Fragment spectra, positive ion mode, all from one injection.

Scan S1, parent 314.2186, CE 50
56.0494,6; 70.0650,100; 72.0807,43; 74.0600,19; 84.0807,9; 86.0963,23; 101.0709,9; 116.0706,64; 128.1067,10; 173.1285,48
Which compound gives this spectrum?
C14H28N5O3+; most likely C14H27N5O3 as [M+H]+. No structure assigned. A better scan would help confirm this. Elutes at 394 s.
Assigned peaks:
173.1285 C8H17N2O2+
128.1067 C7H14NO+
116.0706 C5H10NO2+
101.0709 C4H9N2O+
86.0963 C5H12N+
84.0807 C5H10N+
74.0600 C3H8NO+
72.0807 C4H10N+
70.0650 C4H8N+
56.0494 C3H6N+

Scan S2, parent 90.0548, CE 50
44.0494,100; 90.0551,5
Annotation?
C3H8NO2+; most likely C3H7NO2 as [M+H]+. No structure assigned. Elutes at 392 s.
Candidates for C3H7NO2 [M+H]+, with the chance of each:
34% Alanine, CC(N)C(=O)O
4% Sarcosine, CNCC(=O)O
3% beta-Alanine, NCCC(=O)O
59% something else
Assigned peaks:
90.0551 C3H8NO2+ (precursor)
44.0494 C2H6N+

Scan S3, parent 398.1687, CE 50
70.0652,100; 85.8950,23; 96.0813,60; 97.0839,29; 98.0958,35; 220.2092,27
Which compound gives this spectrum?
[M+K]+ of C16H29N3O6; a weak lead is Glu-Ile-Val, CCC(C)C(NC(=O)C(N)CCC(=O)O)C(=O)NC(C(=O)O)C(C)C or something close to it. This ion alone may not settle the call. Elutes at 387 s.
Assigned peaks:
98.0958 C6H12N+
96.0813 C6H10N+
70.0652 C4H8N+

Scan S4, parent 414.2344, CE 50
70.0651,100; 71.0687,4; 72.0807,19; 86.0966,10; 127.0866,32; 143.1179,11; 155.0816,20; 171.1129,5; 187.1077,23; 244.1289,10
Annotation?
[M+H]+ of C18H31N5O6; a weak lead is CC(N)C(=O)NC(C(=O)NCC(=O)N1CCCC1C(=O)NC(C)C(=O)O)C(C)C or something close to it. Likely class: Polypeptides. Elutes at 393 s.
Candidates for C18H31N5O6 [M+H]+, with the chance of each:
39% CC(N)C(=O)NC(C(=O)NCC(=O)N1CCCC1C(=O)NC(C)C(=O)O)C(C)C
3% CC(NC(=O)C1CCCN1C(=O)CNC(=O)C(C)NC(=O)C(N)C(C)C)C(=O)O (in silico)
58% something else
Assigned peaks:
244.1289 C10H18N3O4+
187.1077 C8H15N2O3+
171.1129 C8H15N2O2+
155.0816 C7H11N2O2+
143.1179 C7H15N2O+
127.0866 C6H11N2O+
86.0966 C5H12N+
72.0807 C4H10N+
70.0651 C4H8N+

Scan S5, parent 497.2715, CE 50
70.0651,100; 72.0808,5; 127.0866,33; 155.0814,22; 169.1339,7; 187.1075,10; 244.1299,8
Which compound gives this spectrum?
[M+H]+ of C22H36N6O7; a weak lead is CC(NC(=O)C1CCCN1C(=O)CNC(=O)C(NC(=O)C1CCCN1C(=O)CN)C(C)C)C(=O)O or something close to it. Elutes at 394 s.
Candidates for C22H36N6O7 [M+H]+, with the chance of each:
55% CC(NC(=O)C1CCCN1C(=O)CNC(=O)C(NC(=O)C1CCCN1C(=O)CN)C(C)C)C(=O)O
45% something else
Assigned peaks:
244.1299 C10H18N3O4+
187.1075 C8H15N2O3+
169.1339 C9H17N2O+
155.0814 C7H11N2O2+
127.0866 C6H11N2O+
72.0808 C4H10N+
70.0651 C4H8N+

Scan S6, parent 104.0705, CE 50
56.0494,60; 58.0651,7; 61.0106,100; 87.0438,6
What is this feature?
C4H10NO2+; most likely C4H9NO2 as [M+H]+. No structure assigned. Some main peaks are unassigned, so the spectrum may be mixed. The spectrum may be mixed. Elutes at 391 s.

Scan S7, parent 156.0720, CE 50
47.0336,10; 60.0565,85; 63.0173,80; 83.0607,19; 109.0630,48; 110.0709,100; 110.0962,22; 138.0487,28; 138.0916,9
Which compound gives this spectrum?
Low-mass fragments fit 110.0962 C7H12N+, 83.0607 C4H7N2+. No confident formula. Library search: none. Elutes at 388 s.

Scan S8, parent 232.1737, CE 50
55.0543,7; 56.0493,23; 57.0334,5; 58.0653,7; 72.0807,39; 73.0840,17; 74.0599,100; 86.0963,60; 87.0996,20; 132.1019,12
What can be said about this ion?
[M+H]+ of C11H22N2O3; a weak lead is ValylIsoleucine, CCC(C)C(NC(=O)C(N)C(C)C)C(=O)O or something close to it. What was isolated is the M+1 isotope of that ion. Elutes at 389 s.

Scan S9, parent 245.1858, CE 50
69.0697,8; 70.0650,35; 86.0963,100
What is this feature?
[M+H]+ of C12H24N2O3; a weak lead is H-Leu-Ile-OH, CCC(C)C(NC(=O)C(N)CC(C)C)C(=O)O or something close to it. Likely class: Carboxylic acids and derivatives. Elutes at 389 s.
Assigned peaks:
86.0963 C5H12N+
70.0650 C4H8N+
69.0697 C5H9+

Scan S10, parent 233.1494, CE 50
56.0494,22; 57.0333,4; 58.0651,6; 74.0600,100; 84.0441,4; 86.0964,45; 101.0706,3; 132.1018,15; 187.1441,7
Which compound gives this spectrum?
C10H21N2O4+; most likely C10H20N2O4 as [M+H]+. No structure assigned. Likely class: Carboxylic acids and derivatives. Elutes at 393 s.
Candidates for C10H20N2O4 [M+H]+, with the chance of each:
30% Threonylleucine, CC(C)CC(NC(=O)C(N)C(C)O)C(=O)O
10% Thr-Ile, CCC(C)C(NC(=O)C(N)C(C)O)C(=O)O
60% something else
Assigned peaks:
187.1441 C9H19N2O2+
132.1018 C6H14NO2+
86.0964 C5H12N+
74.0600 C3H8NO+
58.0651 C3H8N+
57.0333 C3H5O+
56.0494 C3H6N+

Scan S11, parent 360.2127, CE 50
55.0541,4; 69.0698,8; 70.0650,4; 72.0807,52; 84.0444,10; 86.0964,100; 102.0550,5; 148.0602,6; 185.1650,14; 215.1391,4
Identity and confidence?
[M+H]+ of C16H29N3O6; a weak lead is Ile-Val-Glu, CCC(C)C(N)C(=O)NC(C(=O)NC(CCC(=O)O)C(=O)O)C(C)C or something close to it. Elutes at 395 s.
Candidates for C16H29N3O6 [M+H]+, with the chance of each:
42% Ile-Val-Glu, CCC(C)C(N)C(=O)NC(C(=O)NC(CCC(=O)O)C(=O)O)C(C)C
6% Leu-Val-Glu, CC(C)CC(N)C(=O)NC(C(=O)NC(CCC(=O)O)C(=O)O)C(C)C
4% Val-Ile-Glu, CCC(C)C(NC(=O)C(N)C(C)C)C(=O)NC(CCC(=O)O)C(=O)O
48% something else
Assigned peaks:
215.1391 C10H19N2O3+
185.1650 C10H21N2O+
148.0602 C5H10NO4+
102.0550 C4H8NO2+
86.0964 C5H12N+
84.0444 C4H6NO+
72.0807 C4H10N+
69.0698 C5H9+
55.0541 C4H7+

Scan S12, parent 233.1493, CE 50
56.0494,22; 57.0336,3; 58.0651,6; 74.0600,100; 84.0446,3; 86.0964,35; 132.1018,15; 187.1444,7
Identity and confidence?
C10H21N2O4+; most likely C10H20N2O4 as [M+H]+. No structure assigned. Elutes at 388 s.
Candidates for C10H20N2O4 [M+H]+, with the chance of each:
30% Threonylleucine, CC(C)CC(NC(=O)C(N)C(C)O)C(=O)O
10% Thr-Ile, CCC(C)C(NC(=O)C(N)C(C)O)C(=O)O
60% something else
Assigned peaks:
187.1444 C9H19N2O2+
132.1018 C6H14NO2+
86.0964 C5H12N+
74.0600 C3H8NO+
58.0651 C3H8N+
56.0494 C3H6N+

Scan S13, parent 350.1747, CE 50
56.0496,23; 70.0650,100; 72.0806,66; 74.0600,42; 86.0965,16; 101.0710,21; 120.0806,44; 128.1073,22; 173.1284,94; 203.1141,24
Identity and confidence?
[M+H]+ of C14H27N3O5S; a weak lead is Thr-Val-Met, CSCCC(NC(=O)C(NC(=O)C(N)C(C)O)C(C)C)C(=O)O or something close to it. Elutes at 390 s.
Candidates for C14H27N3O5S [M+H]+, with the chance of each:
62% Thr-Val-Met, CSCCC(NC(=O)C(NC(=O)C(N)C(C)O)C(C)C)C(=O)O
5% Val-Thr-Met, CSCCC(NC(=O)C(NC(=O)C(N)C(C)C)C(C)O)C(=O)O
33% something else
Assigned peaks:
173.1284 C8H17N2O2+
128.1073 C7H14NO+
120.0806 C8H10N+
101.0710 C4H9N2O+
86.0965 C5H12N+
74.0600 C3H8NO+
72.0806 C4H10N+
70.0650 C4H8N+
56.0496 C3H6N+

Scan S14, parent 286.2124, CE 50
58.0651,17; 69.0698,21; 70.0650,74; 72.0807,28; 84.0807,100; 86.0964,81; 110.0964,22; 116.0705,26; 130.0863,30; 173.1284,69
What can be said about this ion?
Tentative composition C14H28N3O3+. Elutes at 394 s.
Assigned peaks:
173.1284 C8H17N2O2+
130.0863 C6H12NO2+
116.0705 C5H10NO2+
110.0964 C7H12N+
86.0964 C5H12N+
84.0807 C5H10N+
72.0807 C4H10N+
70.0650 C4H8N+
69.0698 C5H9+
58.0651 C3H8N+

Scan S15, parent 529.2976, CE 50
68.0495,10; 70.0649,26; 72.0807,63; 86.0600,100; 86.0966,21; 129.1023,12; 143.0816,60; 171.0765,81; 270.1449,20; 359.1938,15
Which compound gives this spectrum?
C23H41N6O8+; most likely C23H40N6O8 as [M+H]+. No structure assigned. Elutes at 393 s.
Assigned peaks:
359.1938 C17H29NO7+•
270.1449 C12H20N3O4+
171.0765 C7H11N2O3+
143.0816 C6H11N2O2+
129.1023 C6H13N2O+
86.0966 C5H12N+
86.0600 C4H8NO+
72.0807 C4H10N+
70.0649 C4H8N+
68.0495 C4H6N+

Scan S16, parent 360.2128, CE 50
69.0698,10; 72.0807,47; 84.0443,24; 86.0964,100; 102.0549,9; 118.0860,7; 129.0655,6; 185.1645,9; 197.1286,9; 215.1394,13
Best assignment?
[M+H]+ of C16H29N3O6; a weak lead is Ile-Val-Glu, CCC(C)C(N)C(=O)NC(C(=O)NC(CCC(=O)O)C(=O)O)C(C)C or something close to it. Elutes at 390 s.
Candidates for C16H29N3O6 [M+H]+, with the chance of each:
41% Ile-Val-Glu, CCC(C)C(N)C(=O)NC(C(=O)NC(CCC(=O)O)C(=O)O)C(C)C
6% Leu-Val-Glu, CC(C)CC(N)C(=O)NC(C(=O)NC(CCC(=O)O)C(=O)O)C(C)C
4% Val-Ile-Glu, CCC(C)C(NC(=O)C(N)C(C)C)C(=O)NC(CCC(=O)O)C(=O)O
49% something else
Assigned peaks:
215.1394 C10H19N2O3+
197.1286 C10H17N2O2+
185.1645 C10H21N2O+
129.0655 C5H9N2O2+
118.0860 C5H12NO2+
102.0549 C4H8NO2+
86.0964 C5H12N+
84.0443 C4H6NO+
72.0807 C4H10N+
69.0698 C5H9+

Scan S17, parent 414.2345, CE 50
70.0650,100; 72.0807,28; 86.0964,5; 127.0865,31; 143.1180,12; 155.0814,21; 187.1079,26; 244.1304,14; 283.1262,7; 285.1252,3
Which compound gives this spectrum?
[M+H]+ of C18H31N5O6; a weak lead is CC(N)C(=O)NC(C(=O)NCC(=O)N1CCCC1C(=O)NC(C)C(=O)O)C(C)C or something close to it. Elutes at 387 s.
Candidates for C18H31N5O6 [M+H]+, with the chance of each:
39% CC(N)C(=O)NC(C(=O)NCC(=O)N1CCCC1C(=O)NC(C)C(=O)O)C(C)C
3% CC(NC(=O)C1CCCN1C(=O)CNC(=O)C(C)NC(=O)C(N)C(C)C)C(=O)O (in silico)
58% something else
Assigned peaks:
187.1079 C8H15N2O3+
155.0814 C7H11N2O2+
143.1180 C7H15N2O+
127.0865 C6H11N2O+
86.0964 C5H12N+
72.0807 C4H10N+
70.0650 C4H8N+

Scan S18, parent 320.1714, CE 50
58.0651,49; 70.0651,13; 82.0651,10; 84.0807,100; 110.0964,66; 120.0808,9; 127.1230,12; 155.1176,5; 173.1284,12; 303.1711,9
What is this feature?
C15H22N5O3+; most likely C15H21N5O3 as [M+H]+. No structure assigned. A better scan would help confirm this. The spectrum may be mixed. Elutes at 388 s.
Candidates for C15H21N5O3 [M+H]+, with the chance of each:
39% N=C(N)NCCCC1NC(=O)C(Cc2ccc(O)cc2)NC1=O
61% something else
Assigned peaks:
173.1284 C8H17N2O2+
155.1176 C8H15N2O+
127.1230 C7H15N2+
120.0808 C8H10N+
110.0964 C7H12N+
84.0807 C5H10N+
82.0651 C5H8N+
70.0651 C4H8N+
58.0651 C3H8N+

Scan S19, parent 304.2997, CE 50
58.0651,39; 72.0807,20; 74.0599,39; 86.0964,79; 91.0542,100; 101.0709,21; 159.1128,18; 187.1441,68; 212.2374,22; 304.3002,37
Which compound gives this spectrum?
[M]+ of C21H38N; probably Benzododecinium, CCCCCCCCCCCC[N+](C)(C)Cc1ccccc1 or a near isomer. Likely class: Benzene and substituted derivatives. The spectrum may be mixed. Elutes at 390 s.
Candidates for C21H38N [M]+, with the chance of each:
73% Benzododecinium, CCCCCCCCCCCC[N+](C)(C)Cc1ccccc1
27% something else
Assigned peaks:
304.3002 C21H38N+ (precursor)
212.2374 C14H30N+
91.0542 C7H7+
86.0964 C5H12N+
72.0807 C4H10N+
58.0651 C3H8N+

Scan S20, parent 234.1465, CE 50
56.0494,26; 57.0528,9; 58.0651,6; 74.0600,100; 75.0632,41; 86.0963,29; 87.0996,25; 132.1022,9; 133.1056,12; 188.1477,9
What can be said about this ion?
Low-mass fragments fit 132.1022 C6H14NO2+, 86.0963 C5H12N+, 74.0600 C3H8NO+, 58.0651 C3H8N+, 56.0494 C3H6N+. Commonly read as 86.0963 (leucine or isoleucine immonium), though other structures fit. No confident formula. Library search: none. The spectrum may be mixed. Elutes at 390 s.

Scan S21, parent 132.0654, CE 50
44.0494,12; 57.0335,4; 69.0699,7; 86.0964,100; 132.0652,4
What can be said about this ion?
Ion formula C5H10NO3+; adduct and structure open. Some main peaks are unassigned, so the spectrum may be mixed. The spectrum may be mixed. Elutes at 391 s.

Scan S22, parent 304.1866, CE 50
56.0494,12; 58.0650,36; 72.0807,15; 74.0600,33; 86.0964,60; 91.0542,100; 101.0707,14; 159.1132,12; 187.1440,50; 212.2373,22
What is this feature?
[M+H]+ of C13H25N3O5; a weak lead is Thr-Ile-Ala, CCC(C)C(NC(=O)C(N)C(C)O)C(=O)NC(C)C(=O)O or something close to it. Elutes at 389 s.
Candidates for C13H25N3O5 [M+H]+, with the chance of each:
61% Thr-Ile-Ala, CCC(C)C(NC(=O)C(N)C(C)O)C(=O)NC(C)C(=O)O
4% Thr-Leu-Ala, CC(C)CC(NC(=O)C(N)C(C)O)C(=O)NC(C)C(=O)O
3% Thr-Ala-Ile, CCC(C)C(NC(=O)C(C)NC(=O)C(N)C(C)O)C(=O)O
32% something else
Assigned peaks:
187.1440 C9H19N2O2+
159.1132 C7H15N2O2+
101.0707 C4H9N2O+
91.0542 C7H7+
86.0964 C5H12N+
74.0600 C3H8NO+
72.0807 C4H10N+
58.0650 C3H8N+
56.0494 C3H6N+

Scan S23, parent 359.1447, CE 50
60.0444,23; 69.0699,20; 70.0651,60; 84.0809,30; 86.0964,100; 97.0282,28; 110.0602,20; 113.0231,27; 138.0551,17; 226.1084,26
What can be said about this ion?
Tentative composition C15H23N2O8+. Elutes at 390 s.
Assigned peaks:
138.0551 C7H8NO2+
113.0231 C5H5O3+
110.0602 C6H8NO+
97.0282 C5H5O2+
86.0964 C5H12N+
84.0809 C5H10N+
70.0651 C4H8N+
69.0699 C5H9+
60.0444 C2H6NO+

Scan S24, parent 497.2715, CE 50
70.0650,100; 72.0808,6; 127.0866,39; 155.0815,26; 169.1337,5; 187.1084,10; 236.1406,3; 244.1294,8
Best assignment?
[M+H]+ of C22H36N6O7; a weak lead is CC(NC(=O)C1CCCN1C(=O)CNC(=O)C(NC(=O)C1CCCN1C(=O)CN)C(C)C)C(=O)O or something close to it. Elutes at 389 s.
Candidates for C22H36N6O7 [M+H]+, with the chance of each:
55% CC(NC(=O)C1CCCN1C(=O)CNC(=O)C(NC(=O)C1CCCN1C(=O)CN)C(C)C)C(=O)O
45% something else
Assigned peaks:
244.1294 C10H18N3O4+
187.1084 C8H15N2O3+
169.1337 C9H17N2O+
155.0815 C7H11N2O2+
127.0866 C6H11N2O+
72.0808 C4H10N+
70.0650 C4H8N+

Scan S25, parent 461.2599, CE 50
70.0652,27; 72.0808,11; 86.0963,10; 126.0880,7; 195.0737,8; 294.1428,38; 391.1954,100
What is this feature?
Tentative composition C20H37N4O8+. This spectrum alone may not be enough to confirm it. Elutes at 393 s.
Assigned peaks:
391.1954 C16H29N3O8+•
86.0963 C5H12N+
72.0808 C4H10N+
70.0652 C4H8N+

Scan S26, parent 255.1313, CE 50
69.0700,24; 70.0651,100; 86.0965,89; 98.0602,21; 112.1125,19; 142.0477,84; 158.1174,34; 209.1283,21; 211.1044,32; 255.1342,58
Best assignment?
Low-mass fragments fit 158.1174 C8H16NO2+, 98.0602 C5H8NO+, 86.0965 C5H12N+, 70.0651 C4H8N+, 69.0700 C5H9+. Commonly read as 86.0965 (leucine or isoleucine immonium), 70.0651 (proline immonium), though other structures fit. Ranked ion formulas (unconfirmed): C10H20N2NaO4+ 0.39. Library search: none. Elutes at 392 s.

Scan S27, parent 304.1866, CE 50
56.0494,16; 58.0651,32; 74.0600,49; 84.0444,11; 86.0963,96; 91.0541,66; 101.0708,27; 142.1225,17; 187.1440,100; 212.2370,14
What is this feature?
[M+H]+ of C13H25N3O5; a weak lead is Thr-Ile-Ala, CCC(C)C(NC(=O)C(N)C(C)O)C(=O)NC(C)C(=O)O or something close to it. Elutes at 393 s.
Candidates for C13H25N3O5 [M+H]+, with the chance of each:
61% Thr-Ile-Ala, CCC(C)C(NC(=O)C(N)C(C)O)C(=O)NC(C)C(=O)O
4% Thr-Leu-Ala, CC(C)CC(NC(=O)C(N)C(C)O)C(=O)NC(C)C(=O)O
3% Thr-Ala-Ile, CCC(C)C(NC(=O)C(C)NC(=O)C(N)C(C)O)C(=O)O
32% something else
Assigned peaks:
187.1440 C9H19N2O2+
142.1225 C8H16NO+
101.0708 C4H9N2O+
91.0541 C7H7+
86.0963 C5H12N+
84.0444 C4H6NO+
74.0600 C3H8NO+
58.0651 C3H8N+
56.0494 C3H6N+

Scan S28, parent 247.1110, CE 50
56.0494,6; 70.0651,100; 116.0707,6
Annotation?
[M+H]+ of C10H18N2O3S; probably Methionylproline, CSCCC(N)C(=O)N1CCCC1C(=O)O or a near isomer. Likely class: Carboxylic acids and derivatives. Elutes at 392 s.
Candidates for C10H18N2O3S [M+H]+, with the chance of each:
73% Methionylproline, CSCCC(N)C(=O)N1CCCC1C(=O)O
4% Prolyl-Methionine, CSCCC(NC(=O)C1CCCN1)C(=O)O
23% something else
Assigned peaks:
116.0707 C5H10NO2+
70.0651 C4H8N+
56.0494 C3H6N+

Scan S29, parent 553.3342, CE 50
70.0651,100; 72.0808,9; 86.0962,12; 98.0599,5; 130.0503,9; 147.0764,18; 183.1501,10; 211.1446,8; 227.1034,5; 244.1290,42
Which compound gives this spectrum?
[M+H]+ of C26H44N6O7; a weak lead is CC(C)CC(N)C(=O)N1CCCC1C(=O)NC(C(=O)N1CCCC1C(=O)NC(CCC(N)=O)C(=O)O)C(C)C or something close to it. Elutes at 391 s.
Candidates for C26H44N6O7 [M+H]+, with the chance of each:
54% CC(C)CC(N)C(=O)N1CCCC1C(=O)NC(C(=O)N1CCCC1C(=O)NC(CCC(N)=O)C(=O)O)C(C)C
46% something else
Assigned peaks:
244.1290 C10H18N3O4+
211.1446 C11H19N2O2+
147.0764 C5H11N2O3+
130.0503 C5H8NO3+
98.0599 C5H8NO+
86.0962 C5H12N+
72.0808 C4H10N+
70.0651 C4H8N+

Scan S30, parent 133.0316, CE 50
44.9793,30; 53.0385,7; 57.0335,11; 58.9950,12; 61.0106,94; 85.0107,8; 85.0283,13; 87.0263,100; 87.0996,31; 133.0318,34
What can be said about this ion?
C5H9O2S+; most likely C5H8O2S as [M+H]+. No structure assigned. Elutes at 389 s.
Candidates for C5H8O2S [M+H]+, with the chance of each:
19% 3-methylsulfanyloxolan-2-one, CSC1CCOC1=O
81% something else
Assigned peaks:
133.0318 C5H9O2S+ (precursor)
87.0263 C4H7S+
85.0283 C4H5O2+
85.0107 C4H5S+
61.0106 C2H5S+
58.9950 C2H3S+
57.0335 C3H5O+
53.0385 C4H5+
44.9793 CHS+

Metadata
Organism: Escherichia coli
Acquired on: Thermo Orbitrap Exploris 240
Strain: clinical isolate
Dose: 4x MIC
Material: culture supernatant
Time: 0 h
Dataset: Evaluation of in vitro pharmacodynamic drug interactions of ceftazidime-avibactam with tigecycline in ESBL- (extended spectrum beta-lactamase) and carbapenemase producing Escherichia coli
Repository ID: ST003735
